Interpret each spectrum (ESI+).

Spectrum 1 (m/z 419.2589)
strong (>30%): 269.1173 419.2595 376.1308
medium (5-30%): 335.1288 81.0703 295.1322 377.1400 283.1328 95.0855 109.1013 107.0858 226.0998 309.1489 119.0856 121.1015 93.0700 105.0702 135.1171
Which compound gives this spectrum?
By mass alone: 135.1171 C10H15+, 121.1015 C9H13+, 119.0856 C9H11+, 109.1013 C8H13+, 107.0858 C8H11+, 105.0702 C8H9+, 95.0855 C7H11+, 93.0700 C7H9+, 81.0703 C6H9+. It comes off at 13.4 min.

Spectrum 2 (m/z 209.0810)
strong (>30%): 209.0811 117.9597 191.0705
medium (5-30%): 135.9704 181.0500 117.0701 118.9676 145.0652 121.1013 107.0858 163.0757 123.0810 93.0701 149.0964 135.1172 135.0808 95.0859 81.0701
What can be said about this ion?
Ion formula C11H13O4+; adduct and structure open. Estimated probability 0.95. It comes off at 13.5 min.
Peak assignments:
- 81.0701: C6H9+
- 93.0701: C7H9+
- 95.0859: C7H11+
- 107.0858: C8H11+
- 117.0701: C9H9+
- 121.1013: C9H13+
- 123.0810: C8H11O+
- 135.0808: C9H11O+
- 145.0652: C10H9O+
- 163.0757: C10H11O2+
- 181.0500: C9H9O4+
- 191.0705: C11H11O3+
- 209.0811: precursor

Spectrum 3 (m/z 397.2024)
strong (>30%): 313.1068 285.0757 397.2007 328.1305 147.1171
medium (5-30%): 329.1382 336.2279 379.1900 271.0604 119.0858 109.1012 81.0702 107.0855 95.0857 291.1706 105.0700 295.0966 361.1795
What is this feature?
Formula candidates: C24H29O5+, score 0.86. If C24H29O5+: fragments: 379.1900 C24H27O4+, 361.1795 C24H25O3+, 329.1382 C19H21O5+, 313.1068 C18H17O5+, 295.0966 C18H15O4+, 285.0757 C16H13O5+, 271.0604 C15H11O5+, 147.1171 C11H15+, 119.0858 C9H11+, 109.1012 C8H13+, 107.0855 C8H11+, 105.0700 C8H9+, 95.0857 C7H11+, 81.0702 C6H9+. It comes off at 13.5 min.

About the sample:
Organism or sample type: Solanum lycopersicum
MS platform: Q Exactive
Study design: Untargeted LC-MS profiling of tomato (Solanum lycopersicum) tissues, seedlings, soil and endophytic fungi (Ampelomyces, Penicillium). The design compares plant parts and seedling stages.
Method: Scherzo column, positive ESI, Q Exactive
Material: Surface
Extract: moist swab (50% ethanol)
Study: Tomato Endophyte Positive Mode
